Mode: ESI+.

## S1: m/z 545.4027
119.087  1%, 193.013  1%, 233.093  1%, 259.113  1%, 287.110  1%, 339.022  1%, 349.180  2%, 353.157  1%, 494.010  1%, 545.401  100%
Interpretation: Ion formula probably C28H58NaO8+. This ion alone may not settle the call. Elutes at 589 s.

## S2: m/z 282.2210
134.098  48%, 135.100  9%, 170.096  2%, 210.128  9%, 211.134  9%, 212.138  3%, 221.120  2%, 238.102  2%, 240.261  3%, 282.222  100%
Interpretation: Ion formula C20H28N+; adduct and structure open. A better scan would help confirm this. Elutes at 591 s.

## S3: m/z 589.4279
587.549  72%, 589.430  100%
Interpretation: Ion formula probably C30H62NaO9+. This ion alone may not settle the call. Elutes at 591 s.

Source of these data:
Source: Staphylococcus aureus
Acquired on: maXis
Material: culture supernatant XAD16 extract
Treatment: monoculture
Setting: anaerobic culture
Medium: BHI liquid medium
Strain: JE2
Method: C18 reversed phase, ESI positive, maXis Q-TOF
Study: C.acnes and S.aureus BHI coculture Pos XAD
Tags: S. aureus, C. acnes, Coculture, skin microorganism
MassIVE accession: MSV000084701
